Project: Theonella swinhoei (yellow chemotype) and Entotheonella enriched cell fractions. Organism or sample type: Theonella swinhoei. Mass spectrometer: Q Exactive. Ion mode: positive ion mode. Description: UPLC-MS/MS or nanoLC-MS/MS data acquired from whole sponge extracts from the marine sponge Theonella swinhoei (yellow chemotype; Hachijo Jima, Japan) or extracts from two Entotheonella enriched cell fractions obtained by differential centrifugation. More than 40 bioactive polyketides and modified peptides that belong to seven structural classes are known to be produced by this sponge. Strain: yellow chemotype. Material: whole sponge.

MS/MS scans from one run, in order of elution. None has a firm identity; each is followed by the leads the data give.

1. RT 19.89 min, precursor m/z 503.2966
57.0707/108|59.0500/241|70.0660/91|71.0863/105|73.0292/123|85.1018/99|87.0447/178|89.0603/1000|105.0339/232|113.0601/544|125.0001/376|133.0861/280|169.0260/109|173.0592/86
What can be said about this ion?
By mass alone: 113.0601 C6H9O2+, 89.0603 C4H9O2+, 87.0447 C4H7O2+, 85.1018 C6H13+, 73.0292 C3H5O2+, 71.0863 C5H11+, 70.0660 C4H8N+, 59.0500 C3H7O+.

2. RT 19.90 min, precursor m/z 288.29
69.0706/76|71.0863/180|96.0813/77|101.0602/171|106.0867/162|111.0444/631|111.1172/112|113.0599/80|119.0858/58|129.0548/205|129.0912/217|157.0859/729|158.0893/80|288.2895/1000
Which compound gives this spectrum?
By mass alone: 106.0867 C4H12NO2+, 71.0863 C5H11+, 69.0706 C5H9+.

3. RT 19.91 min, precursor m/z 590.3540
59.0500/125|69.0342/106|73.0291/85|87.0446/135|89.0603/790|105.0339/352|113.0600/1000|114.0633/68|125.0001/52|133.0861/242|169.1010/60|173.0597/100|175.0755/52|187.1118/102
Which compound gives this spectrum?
By mass alone: 113.0600 C6H9O2+, 89.0603 C4H9O2+, 87.0446 C4H7O2+, 73.0291 C3H5O2+, 69.0342 C4H5O+, 59.0500 C3H7O+.

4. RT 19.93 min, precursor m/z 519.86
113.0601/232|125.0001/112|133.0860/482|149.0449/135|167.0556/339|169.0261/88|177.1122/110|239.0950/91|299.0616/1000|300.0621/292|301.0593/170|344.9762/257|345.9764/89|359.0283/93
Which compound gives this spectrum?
Reads as siloxane background ion. Estimated probability 0.95.

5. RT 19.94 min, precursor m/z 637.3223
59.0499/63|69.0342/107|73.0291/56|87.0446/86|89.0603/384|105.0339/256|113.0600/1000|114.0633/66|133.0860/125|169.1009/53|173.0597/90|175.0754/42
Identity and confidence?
By mass alone: 113.0600 C6H9O2+, 89.0603 C4H9O2+, 87.0446 C4H7O2+, 73.0291 C3H5O2+, 69.0342 C4H5O+, 59.0499 C3H7O+.

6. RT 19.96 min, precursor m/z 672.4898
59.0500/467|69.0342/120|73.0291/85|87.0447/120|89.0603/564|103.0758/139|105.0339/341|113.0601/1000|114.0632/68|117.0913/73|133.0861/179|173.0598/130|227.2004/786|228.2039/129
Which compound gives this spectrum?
By mass alone: 117.0913 C6H13O2+, 113.0601 C6H9O2+, 103.0758 C5H11O2+, 89.0603 C4H9O2+, 87.0447 C4H7O2+, 73.0291 C3H5O2+, 69.0342 C4H5O+, 59.0500 C3H7O+.

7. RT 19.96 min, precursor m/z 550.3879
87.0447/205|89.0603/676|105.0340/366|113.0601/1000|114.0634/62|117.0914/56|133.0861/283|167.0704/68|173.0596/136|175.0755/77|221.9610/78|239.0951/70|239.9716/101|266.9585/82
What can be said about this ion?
By mass alone: 117.0914 C6H13O2+, 113.0601 C6H9O2+, 89.0603 C4H9O2+, 87.0447 C4H7O2+.

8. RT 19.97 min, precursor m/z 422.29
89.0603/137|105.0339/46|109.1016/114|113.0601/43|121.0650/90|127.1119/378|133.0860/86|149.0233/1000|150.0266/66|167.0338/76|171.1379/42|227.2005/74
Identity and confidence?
By mass alone: 127.1119 C8H15O+, 121.0650 C8H9O+, 109.1016 C8H13+, 89.0603 C4H9O2+.

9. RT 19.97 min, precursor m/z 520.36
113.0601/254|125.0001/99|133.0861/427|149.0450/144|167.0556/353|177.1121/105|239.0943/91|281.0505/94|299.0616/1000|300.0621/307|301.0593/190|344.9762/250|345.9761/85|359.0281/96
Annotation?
Reads as siloxane background ion. Estimated probability 0.95.

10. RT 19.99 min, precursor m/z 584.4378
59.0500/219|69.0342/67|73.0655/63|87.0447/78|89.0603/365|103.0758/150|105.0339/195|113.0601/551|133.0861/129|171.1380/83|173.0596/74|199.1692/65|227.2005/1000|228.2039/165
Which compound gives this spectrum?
By mass alone: 113.0601 C6H9O2+, 103.0758 C5H11O2+, 89.0603 C4H9O2+, 87.0447 C4H7O2+, 73.0655 C4H9O+, 69.0342 C4H5O+, 59.0500 C3H7O+.

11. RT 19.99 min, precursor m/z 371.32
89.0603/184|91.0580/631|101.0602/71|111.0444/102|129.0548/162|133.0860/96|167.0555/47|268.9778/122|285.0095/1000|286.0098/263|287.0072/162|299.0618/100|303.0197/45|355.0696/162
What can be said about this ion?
Reads as siloxane background ion. Estimated probability 0.95.

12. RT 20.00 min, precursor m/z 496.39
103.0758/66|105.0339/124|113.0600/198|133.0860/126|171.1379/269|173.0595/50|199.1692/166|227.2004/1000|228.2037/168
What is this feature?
By mass alone: 113.0600 C6H9O2+, 103.0758 C5H11O2+.

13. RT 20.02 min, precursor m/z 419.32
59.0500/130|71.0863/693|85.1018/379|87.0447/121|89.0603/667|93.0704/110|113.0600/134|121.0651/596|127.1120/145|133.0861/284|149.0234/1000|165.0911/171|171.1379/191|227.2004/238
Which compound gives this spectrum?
By mass alone: 127.1120 C8H15O+, 121.0651 C8H9O+, 113.0600 C6H9O2+, 93.0704 C7H9+, 89.0603 C4H9O2+, 87.0447 C4H7O2+, 85.1018 C6H13+, 71.0863 C5H11+, 59.0500 C3H7O+.

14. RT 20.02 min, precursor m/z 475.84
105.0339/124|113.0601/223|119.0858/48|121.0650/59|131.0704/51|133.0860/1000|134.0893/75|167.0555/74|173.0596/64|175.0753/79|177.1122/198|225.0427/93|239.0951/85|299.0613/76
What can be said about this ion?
By mass alone: 121.0650 C8H9O+, 113.0601 C6H9O2+.

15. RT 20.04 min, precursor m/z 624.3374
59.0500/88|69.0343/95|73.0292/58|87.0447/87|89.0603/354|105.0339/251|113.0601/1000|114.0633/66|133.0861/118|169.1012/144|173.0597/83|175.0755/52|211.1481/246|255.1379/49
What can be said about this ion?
By mass alone: 113.0601 C6H9O2+, 89.0603 C4H9O2+, 87.0447 C4H7O2+, 73.0292 C3H5O2+, 69.0343 C4H5O+, 59.0500 C3H7O+.

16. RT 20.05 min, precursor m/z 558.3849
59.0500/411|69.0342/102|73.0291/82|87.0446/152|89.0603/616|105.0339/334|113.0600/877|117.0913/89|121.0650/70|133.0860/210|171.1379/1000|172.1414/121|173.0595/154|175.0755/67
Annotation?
By mass alone: 121.0650 C8H9O+, 117.0913 C6H13O2+, 113.0600 C6H9O2+, 89.0603 C4H9O2+, 87.0446 C4H7O2+, 73.0291 C3H5O2+, 69.0342 C4H5O+, 59.0500 C3H7O+.

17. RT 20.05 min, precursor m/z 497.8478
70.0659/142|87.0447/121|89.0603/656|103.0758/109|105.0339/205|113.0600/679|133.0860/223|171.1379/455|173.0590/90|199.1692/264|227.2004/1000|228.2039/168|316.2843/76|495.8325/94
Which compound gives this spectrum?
By mass alone: 113.0600 C6H9O2+, 103.0758 C5H11O2+, 89.0603 C4H9O2+, 87.0447 C4H7O2+, 70.0659 C4H8N+.

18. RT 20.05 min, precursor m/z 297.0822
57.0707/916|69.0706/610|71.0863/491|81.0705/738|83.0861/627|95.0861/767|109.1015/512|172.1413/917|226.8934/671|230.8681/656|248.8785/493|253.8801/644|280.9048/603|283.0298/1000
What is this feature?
By mass alone: 95.0861 C7H11+, 83.0861 C6H11+, 81.0705 C6H9+, 71.0863 C5H11+, 69.0706 C5H9+, 57.0707 C4H9+.

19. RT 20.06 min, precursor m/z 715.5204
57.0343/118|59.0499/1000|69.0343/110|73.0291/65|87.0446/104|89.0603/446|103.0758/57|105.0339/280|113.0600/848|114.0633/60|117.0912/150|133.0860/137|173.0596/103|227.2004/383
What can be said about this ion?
By mass alone: 117.0912 C6H13O2+, 113.0600 C6H9O2+, 103.0758 C5H11O2+, 89.0603 C4H9O2+, 87.0446 C4H7O2+, 73.0291 C3H5O2+, 69.0343 C4H5O+, 59.0499 C3H7O+, 57.0343 C3H5O+.

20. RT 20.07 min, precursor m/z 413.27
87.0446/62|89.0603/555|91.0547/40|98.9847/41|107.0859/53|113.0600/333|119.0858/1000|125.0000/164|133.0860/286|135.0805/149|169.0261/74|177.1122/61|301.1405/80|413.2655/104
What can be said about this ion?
By mass alone: 119.0858 C9H11+, 113.0600 C6H9O2+, 107.0859 C8H11+, 89.0603 C4H9O2+, 87.0446 C4H7O2+.

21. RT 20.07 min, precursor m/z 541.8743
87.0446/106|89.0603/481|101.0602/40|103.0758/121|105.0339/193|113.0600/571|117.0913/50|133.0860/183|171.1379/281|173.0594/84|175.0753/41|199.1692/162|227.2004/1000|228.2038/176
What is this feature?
By mass alone: 117.0913 C6H13O2+, 113.0600 C6H9O2+, 103.0758 C5H11O2+, 89.0603 C4H9O2+, 87.0446 C4H7O2+.

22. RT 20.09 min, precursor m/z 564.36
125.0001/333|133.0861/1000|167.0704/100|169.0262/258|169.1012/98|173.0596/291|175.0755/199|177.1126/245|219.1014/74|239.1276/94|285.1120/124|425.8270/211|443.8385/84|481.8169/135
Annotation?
No annotation.

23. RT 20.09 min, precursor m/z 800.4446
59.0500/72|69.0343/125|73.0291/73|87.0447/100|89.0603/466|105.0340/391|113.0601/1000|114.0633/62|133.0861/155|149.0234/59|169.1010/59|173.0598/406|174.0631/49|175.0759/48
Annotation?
By mass alone: 113.0601 C6H9O2+, 89.0603 C4H9O2+, 87.0447 C4H7O2+, 73.0291 C3H5O2+, 69.0343 C4H5O+, 59.0500 C3H7O+.

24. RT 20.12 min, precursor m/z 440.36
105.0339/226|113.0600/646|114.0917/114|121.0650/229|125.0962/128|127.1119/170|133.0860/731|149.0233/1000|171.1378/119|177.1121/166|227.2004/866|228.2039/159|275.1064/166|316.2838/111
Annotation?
By mass alone: 125.0962 C8H13O+, 121.0650 C8H9O+, 114.0917 C6H12NO+, 113.0600 C6H9O2+.

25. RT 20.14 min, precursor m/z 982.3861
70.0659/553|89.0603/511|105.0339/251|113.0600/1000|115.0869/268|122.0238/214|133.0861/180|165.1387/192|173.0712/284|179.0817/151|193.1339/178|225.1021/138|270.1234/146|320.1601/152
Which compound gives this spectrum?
By mass alone: 122.0238 C6H4NO2+, 115.0869 C5H11N2O+, 113.0600 C6H9O2+, 89.0603 C4H9O2+, 70.0659 C4H8N+.

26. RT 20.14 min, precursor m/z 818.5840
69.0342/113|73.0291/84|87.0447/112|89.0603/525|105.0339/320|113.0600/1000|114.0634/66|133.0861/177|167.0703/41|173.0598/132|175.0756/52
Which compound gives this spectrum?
By mass alone: 113.0600 C6H9O2+, 89.0603 C4H9O2+, 87.0447 C4H7O2+, 73.0291 C3H5O2+, 69.0342 C4H5O+.

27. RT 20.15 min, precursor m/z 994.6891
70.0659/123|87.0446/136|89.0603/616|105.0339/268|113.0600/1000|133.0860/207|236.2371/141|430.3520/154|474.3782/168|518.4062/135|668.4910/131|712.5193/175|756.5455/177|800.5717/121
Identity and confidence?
By mass alone: 113.0600 C6H9O2+, 89.0603 C4H9O2+, 87.0446 C4H7O2+, 70.0659 C4H8N+.

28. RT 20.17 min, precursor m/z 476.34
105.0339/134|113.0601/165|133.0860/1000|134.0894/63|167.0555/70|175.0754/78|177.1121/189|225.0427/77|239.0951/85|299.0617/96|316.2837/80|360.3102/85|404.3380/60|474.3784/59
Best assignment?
By mass alone: 113.0601 C6H9O2+.

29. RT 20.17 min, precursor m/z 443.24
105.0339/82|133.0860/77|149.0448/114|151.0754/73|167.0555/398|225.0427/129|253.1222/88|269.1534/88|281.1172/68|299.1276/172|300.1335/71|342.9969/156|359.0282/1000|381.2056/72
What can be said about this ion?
Reads as siloxane background ion. Estimated probability 0.95.
